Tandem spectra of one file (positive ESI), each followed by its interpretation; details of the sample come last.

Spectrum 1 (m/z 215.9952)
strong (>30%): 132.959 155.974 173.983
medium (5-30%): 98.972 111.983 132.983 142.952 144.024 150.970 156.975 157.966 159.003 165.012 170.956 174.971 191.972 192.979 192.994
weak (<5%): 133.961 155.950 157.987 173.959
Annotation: Reads as inorganic or metal-containing ion. RT 131 s.

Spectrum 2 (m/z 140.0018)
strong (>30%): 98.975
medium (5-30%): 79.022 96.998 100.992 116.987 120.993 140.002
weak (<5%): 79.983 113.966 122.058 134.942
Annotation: Reads as inorganic or metal-containing ion. RT 141 s.

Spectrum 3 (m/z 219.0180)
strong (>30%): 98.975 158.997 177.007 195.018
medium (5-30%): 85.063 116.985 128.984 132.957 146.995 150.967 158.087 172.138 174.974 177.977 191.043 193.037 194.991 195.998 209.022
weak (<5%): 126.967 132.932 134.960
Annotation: Reads as metal adduct ion. RT 136 s.

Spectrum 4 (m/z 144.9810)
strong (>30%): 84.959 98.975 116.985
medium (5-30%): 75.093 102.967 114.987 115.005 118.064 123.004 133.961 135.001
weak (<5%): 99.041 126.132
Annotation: Reads as inorganic or metal-containing ion. RT 135 s.

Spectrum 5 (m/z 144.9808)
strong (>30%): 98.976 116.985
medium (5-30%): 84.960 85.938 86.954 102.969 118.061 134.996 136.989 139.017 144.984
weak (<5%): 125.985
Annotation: Reads as inorganic or metal-containing ion. RT 137 s.

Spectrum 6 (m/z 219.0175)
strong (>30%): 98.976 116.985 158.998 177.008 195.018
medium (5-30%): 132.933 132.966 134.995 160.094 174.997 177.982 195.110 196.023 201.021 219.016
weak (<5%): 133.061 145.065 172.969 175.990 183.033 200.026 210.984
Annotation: Reads as metal adduct ion. RT 131 s.

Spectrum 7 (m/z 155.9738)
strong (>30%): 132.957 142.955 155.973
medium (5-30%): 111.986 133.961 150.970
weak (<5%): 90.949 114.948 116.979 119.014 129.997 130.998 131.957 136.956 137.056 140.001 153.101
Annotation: Reads as inorganic or metal-containing ion. RT 142 s.

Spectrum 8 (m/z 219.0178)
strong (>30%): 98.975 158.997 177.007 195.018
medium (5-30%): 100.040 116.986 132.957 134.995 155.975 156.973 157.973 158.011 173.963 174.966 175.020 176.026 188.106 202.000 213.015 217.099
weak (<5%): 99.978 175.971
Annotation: Reads as metal adduct ion. RT 145 s.

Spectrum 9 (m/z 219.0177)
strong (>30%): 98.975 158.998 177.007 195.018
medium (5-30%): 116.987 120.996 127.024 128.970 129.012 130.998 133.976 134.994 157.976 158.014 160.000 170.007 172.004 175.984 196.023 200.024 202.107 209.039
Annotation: Reads as metal adduct ion. RT 133 s.

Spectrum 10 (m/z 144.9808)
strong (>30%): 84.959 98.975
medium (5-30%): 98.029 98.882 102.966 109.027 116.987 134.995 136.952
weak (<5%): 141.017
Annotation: Reads as inorganic or metal-containing ion. RT 132 s.

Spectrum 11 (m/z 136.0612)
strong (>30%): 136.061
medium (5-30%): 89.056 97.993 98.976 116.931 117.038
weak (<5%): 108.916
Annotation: Tentative composition C5H6N5+. May be an in-source fragment. RT 138 s.

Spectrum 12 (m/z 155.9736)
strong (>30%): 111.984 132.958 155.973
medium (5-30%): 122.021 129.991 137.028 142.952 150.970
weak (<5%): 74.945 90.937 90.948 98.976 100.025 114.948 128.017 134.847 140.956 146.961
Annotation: Reads as inorganic or metal-containing ion. RT 140 s.

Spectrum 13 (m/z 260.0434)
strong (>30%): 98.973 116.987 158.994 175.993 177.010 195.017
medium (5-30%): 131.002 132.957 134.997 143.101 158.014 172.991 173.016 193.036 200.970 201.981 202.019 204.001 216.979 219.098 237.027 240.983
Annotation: Probably not a sample metabolite as such: calcium adduct ion, CaC8H14NO6+. A better scan would help confirm this. RT 147 s.

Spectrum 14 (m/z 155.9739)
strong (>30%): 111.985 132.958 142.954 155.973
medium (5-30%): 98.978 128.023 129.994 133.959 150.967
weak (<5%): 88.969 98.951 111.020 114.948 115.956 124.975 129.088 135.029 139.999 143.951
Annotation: Reads as inorganic or metal-containing ion. RT 141 s.

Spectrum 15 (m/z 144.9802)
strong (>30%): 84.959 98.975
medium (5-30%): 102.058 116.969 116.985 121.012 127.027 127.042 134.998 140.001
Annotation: Reads as inorganic or metal-containing ion. RT 145 s.

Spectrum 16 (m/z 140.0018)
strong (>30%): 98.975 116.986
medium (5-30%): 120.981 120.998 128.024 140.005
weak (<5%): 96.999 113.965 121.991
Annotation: Reads as inorganic or metal-containing ion. RT 143 s.

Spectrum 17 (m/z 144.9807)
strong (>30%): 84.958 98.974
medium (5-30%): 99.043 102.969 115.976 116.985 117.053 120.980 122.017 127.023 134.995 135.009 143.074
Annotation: Reads as inorganic or metal-containing ion. RT 144 s.

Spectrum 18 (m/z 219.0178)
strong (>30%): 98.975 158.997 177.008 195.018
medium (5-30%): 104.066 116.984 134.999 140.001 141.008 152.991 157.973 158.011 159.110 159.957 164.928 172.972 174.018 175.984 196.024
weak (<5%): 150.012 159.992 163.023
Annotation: Reads as metal adduct ion. RT 140 s.

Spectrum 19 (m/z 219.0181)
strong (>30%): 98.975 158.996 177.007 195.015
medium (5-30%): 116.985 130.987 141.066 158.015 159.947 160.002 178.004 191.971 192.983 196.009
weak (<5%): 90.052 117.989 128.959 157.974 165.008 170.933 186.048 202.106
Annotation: Reads as metal adduct ion. RT 139 s.

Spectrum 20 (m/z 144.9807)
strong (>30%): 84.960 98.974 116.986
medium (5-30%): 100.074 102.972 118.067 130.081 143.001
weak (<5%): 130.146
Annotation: Reads as inorganic or metal-containing ion. RT 146 s.

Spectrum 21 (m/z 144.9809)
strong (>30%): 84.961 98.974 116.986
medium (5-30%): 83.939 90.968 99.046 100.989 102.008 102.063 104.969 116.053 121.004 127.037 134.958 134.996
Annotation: Reads as inorganic or metal-containing ion. RT 143 s.

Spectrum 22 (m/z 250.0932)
strong (>30%): 136.062 [C5H6N5+] 250.093 [precursor]
weak (<5%): 119.034 137.064 189.006 207.019
Annotation: Likely formula C10H11N5O3 ([M+H]+, ion C10H12N5O3+). A better scan would help confirm this. RT 135 s.

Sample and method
Source: Mus musculus
Acquired on: maXis
Study: CalTech murine model autism study
